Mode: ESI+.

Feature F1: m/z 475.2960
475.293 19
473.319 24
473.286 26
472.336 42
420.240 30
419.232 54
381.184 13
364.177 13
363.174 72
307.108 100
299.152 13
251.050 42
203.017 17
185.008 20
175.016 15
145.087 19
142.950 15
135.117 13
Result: Ion C28H44O4P+, likely [M+H]+ of C28H43O4P; structure open. Eluted at 7.2 min.

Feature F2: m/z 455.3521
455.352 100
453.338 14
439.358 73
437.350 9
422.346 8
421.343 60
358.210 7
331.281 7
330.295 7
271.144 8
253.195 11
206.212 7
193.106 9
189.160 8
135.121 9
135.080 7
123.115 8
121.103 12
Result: The ion is C30H47O3+. Eluted at 7.2 min.

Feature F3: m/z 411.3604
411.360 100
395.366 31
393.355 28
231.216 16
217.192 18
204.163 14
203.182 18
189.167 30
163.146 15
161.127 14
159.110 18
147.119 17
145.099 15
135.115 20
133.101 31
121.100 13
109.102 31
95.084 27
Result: The ion is C29H47O+. Eluted at 7.3 min.

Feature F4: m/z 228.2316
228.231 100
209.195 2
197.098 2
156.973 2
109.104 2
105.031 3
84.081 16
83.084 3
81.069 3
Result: Ion C14H30NO+, likely [M+H]+ of C14H29NO; structure open. Confidence 0.74. Eluted at 7.2 min.
Peak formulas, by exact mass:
- 81.069 C6H9+
- 84.081 C5H10N+
- 228.231 precursor
Structure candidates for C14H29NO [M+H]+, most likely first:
- 2,4-dimethyl-1-piperidin-2-ylheptan-2-ol, CCCC(C)CC(C)(O)CC1CCCCN1 (0.14)
- methyl tridecanimidate, CCCCCCCCCCCCC(=N)OC (0.06)
- not listed (0.80)

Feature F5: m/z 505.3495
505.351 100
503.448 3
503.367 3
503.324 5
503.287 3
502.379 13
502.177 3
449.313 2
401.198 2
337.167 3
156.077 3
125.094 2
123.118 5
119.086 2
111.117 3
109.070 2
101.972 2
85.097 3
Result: Ion formula probably C30H49O6+. A better scan would help confirm this. Eluted at 7.2 min.

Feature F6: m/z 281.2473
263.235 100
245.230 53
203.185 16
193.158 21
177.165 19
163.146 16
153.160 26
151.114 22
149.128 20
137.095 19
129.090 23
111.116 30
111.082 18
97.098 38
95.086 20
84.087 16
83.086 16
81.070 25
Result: The ion is C18H33O2+. A better scan would help confirm this. Eluted at 7.2 min.

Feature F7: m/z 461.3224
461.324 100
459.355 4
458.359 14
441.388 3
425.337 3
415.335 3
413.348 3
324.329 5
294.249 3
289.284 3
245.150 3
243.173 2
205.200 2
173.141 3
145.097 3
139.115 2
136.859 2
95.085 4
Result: Ion formula probably C28H45O5+. A better scan would help confirm this. Eluted at 7.2 min.

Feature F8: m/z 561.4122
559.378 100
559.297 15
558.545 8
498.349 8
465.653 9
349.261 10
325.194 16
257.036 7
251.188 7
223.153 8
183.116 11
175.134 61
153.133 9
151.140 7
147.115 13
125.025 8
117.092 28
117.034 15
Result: Ion formula probably C34H57O6+. A better scan would help confirm this. Eluted at 7.2 min.

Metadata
Organism or sample type: Homo sapiens
Instrument: maXis
Material: feces
Title: Danone fermentation study
Repository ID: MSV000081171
